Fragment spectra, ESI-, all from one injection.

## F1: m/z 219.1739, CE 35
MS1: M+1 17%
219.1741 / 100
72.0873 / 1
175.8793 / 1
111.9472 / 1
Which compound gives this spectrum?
Tentative composition C15H23O-. It comes off at 1471 s.

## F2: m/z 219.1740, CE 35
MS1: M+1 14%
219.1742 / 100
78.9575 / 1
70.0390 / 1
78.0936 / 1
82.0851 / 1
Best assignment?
Tentative composition C15H23O-. It comes off at 870 s.

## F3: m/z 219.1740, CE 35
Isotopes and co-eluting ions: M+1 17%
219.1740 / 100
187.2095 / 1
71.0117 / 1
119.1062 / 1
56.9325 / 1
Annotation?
Tentative composition C15H23O-. It comes off at 1192 s.

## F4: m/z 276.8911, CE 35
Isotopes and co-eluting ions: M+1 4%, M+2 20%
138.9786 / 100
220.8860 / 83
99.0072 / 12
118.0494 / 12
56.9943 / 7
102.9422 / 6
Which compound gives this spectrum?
Likely inorganic or metal-containing ion. It comes off at 373 s.

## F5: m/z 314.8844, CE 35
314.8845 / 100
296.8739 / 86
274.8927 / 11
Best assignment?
Likely inorganic or metal-containing ion. It comes off at 1020 s.

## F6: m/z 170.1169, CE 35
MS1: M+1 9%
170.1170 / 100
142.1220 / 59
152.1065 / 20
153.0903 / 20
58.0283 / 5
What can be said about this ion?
Neutral losses: NH3 to 153.0903, H2O to 152.1065, CO to 142.1220. No confident formula. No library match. It comes off at 112 s.

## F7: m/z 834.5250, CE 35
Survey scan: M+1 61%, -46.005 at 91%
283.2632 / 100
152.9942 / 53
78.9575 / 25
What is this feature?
Tentative composition C46H77NO10P-. The call may need more than this one scan. It comes off at 101 s.
Peaks:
- m/z 283.2632 C18H35O2-

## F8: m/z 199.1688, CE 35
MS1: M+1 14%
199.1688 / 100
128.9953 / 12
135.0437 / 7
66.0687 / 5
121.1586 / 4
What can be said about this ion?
Tentative composition C12H23O2-. It comes off at 1605 s.

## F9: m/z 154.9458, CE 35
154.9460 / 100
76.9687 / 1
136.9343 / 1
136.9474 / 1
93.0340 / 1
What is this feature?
Likely inorganic or metal-containing ion. It comes off at 722 s.

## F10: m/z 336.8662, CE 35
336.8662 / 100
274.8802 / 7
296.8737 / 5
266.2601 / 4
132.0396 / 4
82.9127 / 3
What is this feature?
Likely inorganic or metal-containing ion. It comes off at 1189 s.

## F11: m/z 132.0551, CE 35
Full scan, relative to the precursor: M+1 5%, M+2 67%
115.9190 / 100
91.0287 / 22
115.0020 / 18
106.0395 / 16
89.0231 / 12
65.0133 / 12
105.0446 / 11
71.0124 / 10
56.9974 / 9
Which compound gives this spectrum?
Neutral losses: HCN to 105.0446. By mass alone: 56.9974 C2HO2-. No confident formula. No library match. It comes off at 976 s.

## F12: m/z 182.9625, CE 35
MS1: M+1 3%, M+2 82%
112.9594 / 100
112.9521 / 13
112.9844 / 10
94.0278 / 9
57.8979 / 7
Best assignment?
Likely inorganic or metal-containing ion. It comes off at 1375 s.

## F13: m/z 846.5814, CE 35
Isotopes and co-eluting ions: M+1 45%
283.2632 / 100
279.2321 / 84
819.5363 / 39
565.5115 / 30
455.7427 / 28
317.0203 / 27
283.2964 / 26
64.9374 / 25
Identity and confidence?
Tentative composition C45H85NO11P-. It comes off at 222 s.
Structure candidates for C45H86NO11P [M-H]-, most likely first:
- CCCCCCCCCCCCCCCCCC(=O)OCC(COP(=O)(O)OCCNC(=O)CCC(=O)O)OC(=O)CCCCCCCCCCCCCCCCC: 0.24
- other: 0.76
Peaks:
- m/z 317.0203 C15H10O6P-
- m/z 283.2632 C18H35O2-
- m/z 279.2321 C18H31O2-

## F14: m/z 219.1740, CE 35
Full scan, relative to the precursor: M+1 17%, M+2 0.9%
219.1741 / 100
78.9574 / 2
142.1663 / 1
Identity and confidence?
Tentative composition C15H23O-. This scan alone may not settle the call. It comes off at 654 s.

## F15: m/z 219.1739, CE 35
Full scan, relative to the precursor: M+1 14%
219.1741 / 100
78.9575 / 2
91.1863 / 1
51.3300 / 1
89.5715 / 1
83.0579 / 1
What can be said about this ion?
Tentative composition C15H23O-. This scan alone may not settle the call. It comes off at 967 s.

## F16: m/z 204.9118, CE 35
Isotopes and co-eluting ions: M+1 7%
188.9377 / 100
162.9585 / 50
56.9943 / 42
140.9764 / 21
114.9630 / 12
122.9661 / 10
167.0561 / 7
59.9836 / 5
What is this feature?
Likely inorganic or metal-containing ion. It comes off at 1496 s.

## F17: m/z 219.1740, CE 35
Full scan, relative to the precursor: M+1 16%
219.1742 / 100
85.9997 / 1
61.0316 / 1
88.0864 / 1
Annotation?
Tentative composition C15H23O-. It comes off at 1297 s.

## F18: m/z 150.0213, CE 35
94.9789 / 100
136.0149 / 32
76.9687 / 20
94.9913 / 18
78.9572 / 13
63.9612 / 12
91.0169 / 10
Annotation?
Likely inorganic or metal-containing ion. It comes off at 401 s.

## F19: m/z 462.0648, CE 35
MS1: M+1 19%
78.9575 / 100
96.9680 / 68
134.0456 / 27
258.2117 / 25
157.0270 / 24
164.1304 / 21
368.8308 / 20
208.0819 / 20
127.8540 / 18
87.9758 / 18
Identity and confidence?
Tentative composition C14H17N5O11P-. Some main peaks are unassigned, so the spectrum may be mixed. It comes off at 678 s.

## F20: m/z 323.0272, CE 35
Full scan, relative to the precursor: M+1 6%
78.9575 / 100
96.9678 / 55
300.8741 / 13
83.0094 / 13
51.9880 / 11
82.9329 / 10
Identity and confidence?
Tentative composition C9H12N2O9P-. Some main peaks are unassigned, so the spectrum may be mixed. It comes off at 568 s.

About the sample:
Species: Mus musculus
Acquired on: Thermo Q Exactive Orbitrap
Run details: genotype: Akita (diabetic dam); material: placenta; method: HILIC, polarity switching, 13C-glucose tracing; chromatography: HILIC; SeQuant ZIC-HILIC (150 x 2.1mm,5um)
Title: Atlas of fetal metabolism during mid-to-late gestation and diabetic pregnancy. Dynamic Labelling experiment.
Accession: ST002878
